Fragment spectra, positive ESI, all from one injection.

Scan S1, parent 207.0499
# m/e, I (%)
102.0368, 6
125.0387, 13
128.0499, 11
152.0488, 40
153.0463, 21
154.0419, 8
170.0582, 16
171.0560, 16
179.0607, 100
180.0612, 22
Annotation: Probably not a sample metabolite as such: calcium adduct ion, CaC13H11+. Confidence 0.70. Retention 26.1 min.

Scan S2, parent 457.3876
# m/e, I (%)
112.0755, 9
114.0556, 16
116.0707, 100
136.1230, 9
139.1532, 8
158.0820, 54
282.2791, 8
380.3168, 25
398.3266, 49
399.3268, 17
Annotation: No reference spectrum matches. No formula scored well. Fragments with one fitting formula: 116.0707 C5H10NO2+, 114.0556 C5H8NO2+. Retention 26.6 min.

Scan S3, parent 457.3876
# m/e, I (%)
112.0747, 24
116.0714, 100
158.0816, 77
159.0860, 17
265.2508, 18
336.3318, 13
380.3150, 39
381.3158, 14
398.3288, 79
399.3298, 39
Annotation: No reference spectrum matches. No formula scored well. Fragments with one fitting formula: 116.0714 C5H10NO2+. Retention 26.6 min.

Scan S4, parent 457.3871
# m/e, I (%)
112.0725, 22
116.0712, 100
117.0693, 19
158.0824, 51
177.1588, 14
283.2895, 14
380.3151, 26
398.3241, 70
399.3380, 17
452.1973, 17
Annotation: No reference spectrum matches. No formula scored well. Fragments with one fitting formula: 116.0712 C5H10NO2+. Retention 26.6 min.

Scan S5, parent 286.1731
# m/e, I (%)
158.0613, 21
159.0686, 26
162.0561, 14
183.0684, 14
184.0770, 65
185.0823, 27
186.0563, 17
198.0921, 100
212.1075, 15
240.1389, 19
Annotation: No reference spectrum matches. No formula scored well. Retention 28.7 min.

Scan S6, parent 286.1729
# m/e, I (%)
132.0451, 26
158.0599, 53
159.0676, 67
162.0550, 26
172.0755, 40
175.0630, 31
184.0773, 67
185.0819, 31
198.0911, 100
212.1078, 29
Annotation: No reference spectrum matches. No formula scored well. Retention 28.9 min.

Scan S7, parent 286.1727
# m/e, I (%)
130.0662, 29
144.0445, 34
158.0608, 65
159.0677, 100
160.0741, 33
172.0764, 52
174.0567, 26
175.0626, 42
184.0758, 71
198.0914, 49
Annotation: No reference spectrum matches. No formula scored well. Retention 29.2 min.

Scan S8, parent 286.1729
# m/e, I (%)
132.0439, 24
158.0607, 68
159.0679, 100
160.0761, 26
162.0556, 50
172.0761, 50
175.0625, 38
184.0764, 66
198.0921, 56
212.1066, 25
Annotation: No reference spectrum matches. No formula scored well. Retention 29.3 min.

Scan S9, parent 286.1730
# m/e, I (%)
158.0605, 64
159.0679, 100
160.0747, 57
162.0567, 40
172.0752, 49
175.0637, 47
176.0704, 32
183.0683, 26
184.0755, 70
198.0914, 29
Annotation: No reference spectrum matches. No formula scored well. Retention 29.3 min.

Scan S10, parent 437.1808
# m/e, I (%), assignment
105.0694, 48, C8H9+
155.0128, 50, 
169.0623, 43, C10H10NaO+
184.8846, 45, 
286.1000, 50, 
287.7133, 43, 
303.1230, 100, 
373.2382, 64, 
380.3940, 32, 
Annotation: Best ion formula, uncertain: C20H30NaO9+. A better scan would help confirm this. Confidence 0.69. Retention 30.4 min.

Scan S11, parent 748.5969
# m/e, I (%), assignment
104.1075, 8, C5H14NO+
122.1041, 6, 
125.0049, 8, 
144.0653, 6, C6H10NO3+
184.0748, 100, 
185.0764, 10, 
187.0810, 7, 
267.2699, 6, C18H35O+
361.2771, 12, 
364.8803, 8, 
Annotation: Best ion formula, uncertain: C41H83NO8P+. Confidence 0.56. Retention 31.2 min.

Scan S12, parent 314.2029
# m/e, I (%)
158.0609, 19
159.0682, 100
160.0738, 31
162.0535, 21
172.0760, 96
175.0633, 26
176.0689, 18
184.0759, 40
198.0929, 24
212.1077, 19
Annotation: Probably not a sample metabolite as such: calcium adduct ion, CaC18H30N2+. Confidence 0.51. Retention 31.4 min.

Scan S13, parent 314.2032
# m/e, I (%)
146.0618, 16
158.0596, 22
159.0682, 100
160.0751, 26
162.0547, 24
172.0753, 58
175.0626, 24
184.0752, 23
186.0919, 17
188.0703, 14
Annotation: Probably not a sample metabolite as such: calcium adduct ion, CaC18H30N2+. Confidence 0.51. Retention 31.4 min.

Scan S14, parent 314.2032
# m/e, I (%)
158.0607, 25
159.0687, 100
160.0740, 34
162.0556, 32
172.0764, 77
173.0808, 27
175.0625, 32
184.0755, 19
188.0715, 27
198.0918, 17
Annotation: Probably not a sample metabolite as such: calcium adduct ion, CaC18H30N2+. Confidence 0.51. Retention 31.4 min.

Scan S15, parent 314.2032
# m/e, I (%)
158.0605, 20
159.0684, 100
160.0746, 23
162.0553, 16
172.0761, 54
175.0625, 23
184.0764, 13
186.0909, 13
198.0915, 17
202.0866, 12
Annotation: Probably not a sample metabolite as such: calcium adduct ion, CaC18H30N2+. Confidence 0.51. Retention 31.4 min.

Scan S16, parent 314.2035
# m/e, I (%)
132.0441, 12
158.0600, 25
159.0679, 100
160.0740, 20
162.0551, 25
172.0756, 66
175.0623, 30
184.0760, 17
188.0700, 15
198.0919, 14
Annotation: Probably not a sample metabolite as such: calcium adduct ion, CaC18H30N2+. Confidence 0.51. Retention 31.5 min.

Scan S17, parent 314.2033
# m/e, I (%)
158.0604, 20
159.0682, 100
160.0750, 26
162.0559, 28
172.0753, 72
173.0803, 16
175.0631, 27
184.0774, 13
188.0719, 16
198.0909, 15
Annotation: Probably not a sample metabolite as such: calcium adduct ion, CaC18H30N2+. Confidence 0.51. Retention 31.5 min.

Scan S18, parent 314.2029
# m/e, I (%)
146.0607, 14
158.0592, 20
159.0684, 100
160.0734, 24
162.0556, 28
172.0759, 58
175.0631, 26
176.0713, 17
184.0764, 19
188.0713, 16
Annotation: Probably not a sample metabolite as such: calcium adduct ion, CaC18H30N2+. Confidence 0.51. Retention 31.6 min.

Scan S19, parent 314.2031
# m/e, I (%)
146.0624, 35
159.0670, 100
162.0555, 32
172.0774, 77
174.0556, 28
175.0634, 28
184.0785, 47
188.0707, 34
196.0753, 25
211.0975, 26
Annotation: Probably not a sample metabolite as such: calcium adduct ion, CaC18H30N2+. Confidence 0.51. Retention 31.9 min.

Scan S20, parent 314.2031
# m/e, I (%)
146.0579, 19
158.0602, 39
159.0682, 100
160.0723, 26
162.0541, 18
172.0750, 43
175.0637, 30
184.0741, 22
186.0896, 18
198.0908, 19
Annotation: Probably not a sample metabolite as such: calcium adduct ion, CaC18H30N2+. Confidence 0.51. Retention 31.9 min.

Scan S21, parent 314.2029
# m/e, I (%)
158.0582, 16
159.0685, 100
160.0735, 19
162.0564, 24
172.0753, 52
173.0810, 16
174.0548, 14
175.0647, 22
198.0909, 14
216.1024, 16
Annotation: Probably not a sample metabolite as such: calcium adduct ion, CaC18H30N2+. Confidence 0.51. Retention 31.9 min.

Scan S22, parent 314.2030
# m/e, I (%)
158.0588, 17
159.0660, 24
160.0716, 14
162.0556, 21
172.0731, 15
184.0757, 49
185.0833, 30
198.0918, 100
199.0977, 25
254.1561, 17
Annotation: Probably not a sample metabolite as such: calcium adduct ion, CaC18H30N2+. Confidence 0.59. Retention 32.1 min.

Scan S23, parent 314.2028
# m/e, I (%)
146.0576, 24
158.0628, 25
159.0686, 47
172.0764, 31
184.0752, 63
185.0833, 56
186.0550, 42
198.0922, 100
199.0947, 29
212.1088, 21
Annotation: Probably not a sample metabolite as such: calcium adduct ion, CaC18H30N2+. Confidence 0.59. Retention 32.1 min.

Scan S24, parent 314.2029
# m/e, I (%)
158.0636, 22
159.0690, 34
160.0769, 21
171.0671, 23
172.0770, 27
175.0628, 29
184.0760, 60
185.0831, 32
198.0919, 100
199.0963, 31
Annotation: Probably not a sample metabolite as such: calcium adduct ion, CaC18H30N2+. Confidence 0.59. Retention 32.1 min.

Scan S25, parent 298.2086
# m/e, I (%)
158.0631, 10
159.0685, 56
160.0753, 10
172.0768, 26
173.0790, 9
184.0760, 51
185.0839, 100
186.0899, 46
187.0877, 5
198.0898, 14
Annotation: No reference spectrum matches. No formula scored well. Retention 33.8 min.

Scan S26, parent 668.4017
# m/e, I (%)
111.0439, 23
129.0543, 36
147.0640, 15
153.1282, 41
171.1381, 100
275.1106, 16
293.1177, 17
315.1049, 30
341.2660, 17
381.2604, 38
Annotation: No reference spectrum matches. No formula scored well. Retention 34.0 min.

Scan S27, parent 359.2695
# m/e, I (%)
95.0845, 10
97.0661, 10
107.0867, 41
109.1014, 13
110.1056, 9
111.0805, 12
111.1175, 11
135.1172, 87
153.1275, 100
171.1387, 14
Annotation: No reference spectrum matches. Ranked ion formulas (unconfirmed): C22H35N2O2+ (score 0.18, explains 77%). Fragments with one fitting formula: 135.1172 C10H15+, 111.1175 C8H15+, 109.1014 C8H13+, 107.0867 C8H11+, 97.0661 C6H9O+. Retention 34.0 min.

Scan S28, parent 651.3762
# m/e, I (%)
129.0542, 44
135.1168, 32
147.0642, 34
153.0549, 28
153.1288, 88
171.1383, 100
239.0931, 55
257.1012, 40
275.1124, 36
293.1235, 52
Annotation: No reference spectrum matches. Ranked ion formulas (unconfirmed): C35H55O11+ (score 0.33, explains 88%). Fragments with one fitting formula: 153.1288 C10H17O+. Retention 34.0 min.

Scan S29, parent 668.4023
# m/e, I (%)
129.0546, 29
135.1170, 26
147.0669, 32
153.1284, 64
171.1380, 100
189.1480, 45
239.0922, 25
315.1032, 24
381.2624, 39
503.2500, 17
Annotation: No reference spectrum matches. Ranked ion formulas (unconfirmed): C35H58NO11+ (score 0.17, explains 92%). Fragments with one fitting formula: 135.1170 C10H15+. Retention 34.0 min.

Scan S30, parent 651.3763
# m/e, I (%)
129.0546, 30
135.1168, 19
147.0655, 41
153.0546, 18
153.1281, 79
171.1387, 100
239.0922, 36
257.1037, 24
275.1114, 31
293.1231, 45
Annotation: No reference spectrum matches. Ranked ion formulas (unconfirmed): C35H55O11+ (score 0.32, explains 89%). Retention 34.1 min.

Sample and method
Source: Pseudomonas aeruginosa
Acquired on: maXis
Preparation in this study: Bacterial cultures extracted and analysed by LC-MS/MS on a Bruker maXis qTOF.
Strain: PAO1
Genotype: wild type
Study: Paeruginosa PAO1 - PhzF2 metabolomics
Repository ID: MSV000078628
